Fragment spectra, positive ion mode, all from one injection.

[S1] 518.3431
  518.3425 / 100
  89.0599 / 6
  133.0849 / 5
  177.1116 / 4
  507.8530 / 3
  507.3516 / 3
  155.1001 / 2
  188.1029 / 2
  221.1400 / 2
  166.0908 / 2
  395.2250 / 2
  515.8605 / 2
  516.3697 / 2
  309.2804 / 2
Small ions: 89.0599 C4H9O2+. RT 451 s.

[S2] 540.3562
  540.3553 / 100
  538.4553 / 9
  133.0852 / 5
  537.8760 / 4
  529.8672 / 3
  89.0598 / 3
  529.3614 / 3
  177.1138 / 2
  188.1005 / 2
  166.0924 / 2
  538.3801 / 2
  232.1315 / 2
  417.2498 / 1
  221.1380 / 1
Small ions: 89.0598 C4H9O2+. RT 451 s.

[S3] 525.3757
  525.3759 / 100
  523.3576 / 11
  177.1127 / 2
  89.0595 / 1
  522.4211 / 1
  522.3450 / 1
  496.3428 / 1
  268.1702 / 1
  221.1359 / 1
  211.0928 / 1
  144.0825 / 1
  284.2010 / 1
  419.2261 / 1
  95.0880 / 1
Composition C28H54NaO7+; not identified further. This scan alone may not settle the call. RT 452 s.

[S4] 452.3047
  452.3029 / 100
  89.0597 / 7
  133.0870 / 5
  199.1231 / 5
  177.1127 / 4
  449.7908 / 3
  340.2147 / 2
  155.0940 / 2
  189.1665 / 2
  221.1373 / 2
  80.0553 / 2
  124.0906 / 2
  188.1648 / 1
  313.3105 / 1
Small ions: 89.0597 C4H9O2+. RT 454 s.

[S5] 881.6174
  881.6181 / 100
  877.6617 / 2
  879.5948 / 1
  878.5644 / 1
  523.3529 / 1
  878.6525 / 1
Ion formula probably C44H90NaO15+. This ion alone may not settle the call. RT 456 s.

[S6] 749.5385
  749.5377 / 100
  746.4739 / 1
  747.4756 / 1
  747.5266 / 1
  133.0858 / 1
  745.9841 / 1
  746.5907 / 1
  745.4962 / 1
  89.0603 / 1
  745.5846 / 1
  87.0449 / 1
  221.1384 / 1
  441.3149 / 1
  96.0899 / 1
Ion formula probably C38H78NaO12+. This ion alone may not settle the call. RT 456 s.

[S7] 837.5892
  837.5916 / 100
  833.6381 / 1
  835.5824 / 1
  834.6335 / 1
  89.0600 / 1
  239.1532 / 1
Ion formula probably C42H86NaO14+. This ion alone may not settle the call. RT 457 s.

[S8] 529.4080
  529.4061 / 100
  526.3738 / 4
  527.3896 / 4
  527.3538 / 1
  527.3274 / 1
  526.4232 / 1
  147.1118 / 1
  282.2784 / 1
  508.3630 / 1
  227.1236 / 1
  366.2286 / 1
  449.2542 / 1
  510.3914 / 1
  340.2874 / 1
Ion formula probably C28H58NaO7+. This ion alone may not settle the call. RT 457 s.

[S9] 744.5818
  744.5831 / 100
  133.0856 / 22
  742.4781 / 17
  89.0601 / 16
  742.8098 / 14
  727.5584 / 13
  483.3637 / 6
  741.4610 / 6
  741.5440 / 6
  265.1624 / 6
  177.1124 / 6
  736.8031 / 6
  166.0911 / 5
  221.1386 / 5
C38H82NO12+; most likely C38H78O12 as [M+NH4]+. No structure assigned. RT 458 s.

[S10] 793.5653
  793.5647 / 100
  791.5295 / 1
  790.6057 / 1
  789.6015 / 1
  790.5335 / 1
Composition C40H82NaO13+; not identified further. This ion alone may not settle the call. RT 458 s.

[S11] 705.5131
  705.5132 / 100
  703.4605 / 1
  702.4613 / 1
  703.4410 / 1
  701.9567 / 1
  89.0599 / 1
Ion formula probably C36H74NaO11+. This ion alone may not settle the call. RT 459 s.

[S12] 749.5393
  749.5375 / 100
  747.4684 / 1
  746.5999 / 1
Ion formula probably C38H78NaO12+. This ion alone may not settle the call. RT 459 s.

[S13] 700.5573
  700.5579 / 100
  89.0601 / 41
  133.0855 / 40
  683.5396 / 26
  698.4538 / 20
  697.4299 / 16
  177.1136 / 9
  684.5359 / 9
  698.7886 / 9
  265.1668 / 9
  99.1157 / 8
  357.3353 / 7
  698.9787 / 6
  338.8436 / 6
Ion formula probably C36H78NO11+. This scan alone may not settle the call. RT 459 s.

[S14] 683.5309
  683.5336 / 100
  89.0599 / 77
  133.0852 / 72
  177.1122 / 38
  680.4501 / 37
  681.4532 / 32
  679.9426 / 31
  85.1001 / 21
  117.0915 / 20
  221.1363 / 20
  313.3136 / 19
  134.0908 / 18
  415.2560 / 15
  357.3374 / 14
Ion formula probably C36H75O11+. This scan alone may not settle the call. RT 459 s.

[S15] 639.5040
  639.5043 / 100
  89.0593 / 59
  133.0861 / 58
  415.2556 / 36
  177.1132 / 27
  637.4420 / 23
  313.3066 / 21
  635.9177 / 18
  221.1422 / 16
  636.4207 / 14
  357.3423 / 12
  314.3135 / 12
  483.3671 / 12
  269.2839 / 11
C34H71O10+; most likely C34H70O10 as [M+H]+. No structure assigned. RT 460 s.

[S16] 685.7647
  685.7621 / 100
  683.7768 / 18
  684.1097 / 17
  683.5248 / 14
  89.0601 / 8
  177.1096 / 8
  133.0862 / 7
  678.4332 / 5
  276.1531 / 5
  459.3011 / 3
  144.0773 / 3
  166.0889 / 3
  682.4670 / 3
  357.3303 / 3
Small ions: 89.0601 C4H9O2+. RT 462 s.

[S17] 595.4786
  595.4788 / 100 <C32H67O9+ precursor>
  133.0865 / 76
  89.0599 / 58
  177.1116 / 47
  371.2255 / 26 <C16H35O9+>
  225.2584 / 20 <C16H33+>
  313.3127 / 16
  117.0892 / 14
  357.3365 / 13 <C22H45O3+>
  592.3812 / 12
  221.1368 / 11
  239.1336 / 10
  314.3214 / 9
  312.2853 / 9
C32H67O9+; most likely C32H66O9 as [M+H]+. No structure assigned. Likely class: Organooxygen compounds. RT 462 s.
Ranked candidates for C32H66O9 [M+H]+: CCCCCCCCCCCCCCCCOCCOCCOCCOCCOCCOCCOCCOCCO (0.48) | CC(C)(C)OCCCCCCCCCCCCCCOCCOCCOCCOCCOCCOCCOCCO (0.04) | CCCCCCCCCCCCCCCCC(O)COCCOCCOCCOCCOCCOCCOCCO (0.04) | not listed (0.44)

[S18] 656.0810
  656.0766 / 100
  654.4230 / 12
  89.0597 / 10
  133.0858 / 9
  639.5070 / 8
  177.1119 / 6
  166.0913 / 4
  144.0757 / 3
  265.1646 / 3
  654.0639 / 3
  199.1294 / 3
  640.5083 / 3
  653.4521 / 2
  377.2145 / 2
Small ions: 89.0597 C4H9O2+. RT 463 s.

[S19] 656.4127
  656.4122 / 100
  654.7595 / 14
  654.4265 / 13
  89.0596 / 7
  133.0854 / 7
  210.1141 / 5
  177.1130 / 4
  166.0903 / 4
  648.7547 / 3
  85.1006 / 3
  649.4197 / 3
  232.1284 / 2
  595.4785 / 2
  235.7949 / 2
Small ions: 89.0596 C4H9O2+, 85.1006 C6H13+. RT 463 s.

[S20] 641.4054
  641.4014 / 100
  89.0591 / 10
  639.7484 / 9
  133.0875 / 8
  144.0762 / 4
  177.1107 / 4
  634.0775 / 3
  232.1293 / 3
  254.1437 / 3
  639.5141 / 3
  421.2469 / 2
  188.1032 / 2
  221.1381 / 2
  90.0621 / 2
Ion formula probably C36H58NaO8+. This scan alone may not settle the call. RT 463 s.

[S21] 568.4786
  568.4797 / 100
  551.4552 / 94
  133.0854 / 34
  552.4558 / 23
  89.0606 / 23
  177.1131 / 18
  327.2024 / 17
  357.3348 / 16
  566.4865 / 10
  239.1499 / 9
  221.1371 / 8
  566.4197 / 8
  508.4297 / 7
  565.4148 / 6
Ion formula probably C30H66NO8+. This ion alone may not settle the call. RT 464 s.

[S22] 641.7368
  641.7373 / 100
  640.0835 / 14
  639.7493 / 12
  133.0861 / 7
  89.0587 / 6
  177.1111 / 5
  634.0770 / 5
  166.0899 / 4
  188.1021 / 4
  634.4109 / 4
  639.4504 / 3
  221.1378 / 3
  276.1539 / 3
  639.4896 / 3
Unassigned. RT 464 s.

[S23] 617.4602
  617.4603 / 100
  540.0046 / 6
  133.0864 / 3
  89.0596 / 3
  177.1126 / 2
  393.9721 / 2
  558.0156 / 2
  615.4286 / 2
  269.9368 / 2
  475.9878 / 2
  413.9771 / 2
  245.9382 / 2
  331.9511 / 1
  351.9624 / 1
Composition C32H66NaO9+; not identified further. This ion alone may not settle the call. RT 464 s.

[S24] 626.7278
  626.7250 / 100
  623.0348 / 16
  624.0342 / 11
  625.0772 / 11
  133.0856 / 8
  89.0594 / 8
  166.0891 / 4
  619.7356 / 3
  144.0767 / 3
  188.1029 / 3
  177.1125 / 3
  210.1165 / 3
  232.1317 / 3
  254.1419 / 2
Small ions: 144.0767 C5H10N3O2+, 89.0594 C4H9O2+. RT 465 s.

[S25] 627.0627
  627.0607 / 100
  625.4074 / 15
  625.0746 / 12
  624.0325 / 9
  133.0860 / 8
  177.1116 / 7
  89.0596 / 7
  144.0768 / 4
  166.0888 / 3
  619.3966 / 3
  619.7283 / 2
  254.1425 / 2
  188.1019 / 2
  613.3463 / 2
Small ions: 144.0768 C5H10N3O2+, 89.0596 C4H9O2+. RT 466 s.

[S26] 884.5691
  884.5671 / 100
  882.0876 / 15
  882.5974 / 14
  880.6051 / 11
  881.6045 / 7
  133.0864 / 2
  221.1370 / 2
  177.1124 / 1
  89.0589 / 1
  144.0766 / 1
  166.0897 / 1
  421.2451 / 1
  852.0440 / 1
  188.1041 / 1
Small ions: 144.0766 C5H10N3O2+, 89.0589 C4H9O2+. RT 467 s.

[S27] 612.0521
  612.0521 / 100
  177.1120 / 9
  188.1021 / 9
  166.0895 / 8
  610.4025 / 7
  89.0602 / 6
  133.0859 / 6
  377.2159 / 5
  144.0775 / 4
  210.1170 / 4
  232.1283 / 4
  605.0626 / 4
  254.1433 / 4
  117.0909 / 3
Small ions: 117.0909 C6H13O2+, 89.0602 C4H9O2+. RT 467 s.

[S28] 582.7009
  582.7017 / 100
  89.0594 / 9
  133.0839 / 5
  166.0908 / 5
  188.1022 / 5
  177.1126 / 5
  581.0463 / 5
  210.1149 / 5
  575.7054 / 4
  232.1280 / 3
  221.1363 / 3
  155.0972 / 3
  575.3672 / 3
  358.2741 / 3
Small ions: 89.0594 C4H9O2+. RT 469 s.

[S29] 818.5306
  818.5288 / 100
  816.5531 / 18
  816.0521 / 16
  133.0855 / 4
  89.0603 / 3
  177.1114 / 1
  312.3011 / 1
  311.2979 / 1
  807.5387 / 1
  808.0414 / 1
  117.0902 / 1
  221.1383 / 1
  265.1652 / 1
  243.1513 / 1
Ion formula probably C46H77NO9P+. This scan alone may not settle the call. RT 469 s.
